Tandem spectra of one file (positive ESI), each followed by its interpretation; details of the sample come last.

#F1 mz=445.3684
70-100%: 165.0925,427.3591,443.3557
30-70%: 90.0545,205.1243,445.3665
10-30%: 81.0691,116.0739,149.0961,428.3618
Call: Best ion formula, uncertain: C29H49O3+. Observed at 10.7 min.

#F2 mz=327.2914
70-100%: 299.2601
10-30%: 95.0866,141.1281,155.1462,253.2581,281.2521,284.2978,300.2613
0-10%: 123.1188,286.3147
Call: C20H39O3+; most likely C20H38O3 as [M+H]+. No structure assigned. Confidence 0.84. Observed at 10.6 min.
Assigned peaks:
  m/z 299.2601 C18H35O3+
  m/z 281.2521 C18H33O2+
  m/z 141.1281 C9H17O+
  m/z 123.1188 C9H15+
  m/z 95.0866 C7H11+
Possible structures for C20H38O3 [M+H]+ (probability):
  ethyl 10-oxooctadecanoate, CCCCCCCCC(=O)CCCCCCCCC(=O)OCC 0.16
  not listed 0.84

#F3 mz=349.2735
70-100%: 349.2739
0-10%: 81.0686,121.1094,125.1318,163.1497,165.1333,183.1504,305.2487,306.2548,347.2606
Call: Best ion formula, uncertain: C22H37O3+. This scan alone may not settle the call. Observed at 10.7 min.

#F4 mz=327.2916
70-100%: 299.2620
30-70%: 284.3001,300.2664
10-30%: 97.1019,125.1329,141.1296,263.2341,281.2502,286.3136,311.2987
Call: Best ion formula, uncertain: C20H39O3+. Confidence 0.57. Observed at 10.7 min.
Assigned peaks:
  m/z 299.2620 C18H35O3+
  m/z 281.2502 C18H33O2+
  m/z 141.1296 C9H17O+
  m/z 125.1329 C9H17+
  m/z 97.1019 C7H13+
Possible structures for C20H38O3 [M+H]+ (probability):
  ethyl 8-(3-octyloxiran-2-yl)octanoate, CCCCCCCCC1OC1CCCCCCCC(=O)OCC 0.07
  ethyl 3-oxooctadecanoate, CCCCCCCCCCCCCCCC(=O)CC(=O)OCC 0.04
  not listed 0.89

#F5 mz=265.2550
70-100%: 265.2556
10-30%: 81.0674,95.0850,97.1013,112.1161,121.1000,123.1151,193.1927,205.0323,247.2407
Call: Best ion formula, uncertain: C18H33O+. Observed at 10.7 min.

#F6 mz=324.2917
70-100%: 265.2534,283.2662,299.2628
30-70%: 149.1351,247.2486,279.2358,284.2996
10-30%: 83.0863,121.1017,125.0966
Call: Best ion formula, uncertain: C20H38NO2+. This scan alone may not settle the call. Confidence 0.89. Observed at 10.7 min.
Assigned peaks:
  m/z 283.2662 C18H35O2+
  m/z 279.2358 C18H31O2+
  m/z 265.2534 C18H33O+
  m/z 149.1351 C11H17+
  m/z 125.0966 C8H13O+
  m/z 121.1017 C9H13+
  m/z 83.0863 C6H11+

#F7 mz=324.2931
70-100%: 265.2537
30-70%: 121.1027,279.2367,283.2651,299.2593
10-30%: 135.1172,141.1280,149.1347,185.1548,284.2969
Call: Best ion formula, uncertain: C20H38NO2+. This scan alone may not settle the call. Confidence 0.82. Observed at 10.7 min.
Assigned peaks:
  m/z 283.2651 C18H35O2+
  m/z 279.2367 C18H31O2+
  m/z 265.2537 C18H33O+
  m/z 185.1548 C11H21O2+
  m/z 149.1347 C11H17+
  m/z 141.1280 C9H17O+
  m/z 135.1172 C10H15+
  m/z 121.1027 C9H13+

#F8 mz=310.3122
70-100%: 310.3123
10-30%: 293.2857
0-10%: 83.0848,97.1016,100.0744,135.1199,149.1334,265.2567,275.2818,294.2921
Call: Likely the lipid FA 20:1 amide (C20H39NO, [M+H]+). Confidence 0.75. Observed at 10.7 min.
Assigned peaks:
  m/z 310.3123 C20H40NO+ (precursor)
  m/z 293.2857 C20H37O+
  m/z 265.2567 C18H33O+
  m/z 149.1334 C11H17+
  m/z 97.1016 C7H13+
  m/z 83.0848 C6H11+

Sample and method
Source: Mus musculus
Instrument: maXis
Preparation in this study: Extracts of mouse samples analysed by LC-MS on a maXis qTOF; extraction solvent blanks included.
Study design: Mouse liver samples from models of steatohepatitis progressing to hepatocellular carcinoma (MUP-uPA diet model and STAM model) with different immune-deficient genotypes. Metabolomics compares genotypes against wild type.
Sample metadata: model: MUP-uPA; genotype: Cd8a knockout
Data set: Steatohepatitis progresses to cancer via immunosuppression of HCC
Tags: HCC, NAFLD, NASH
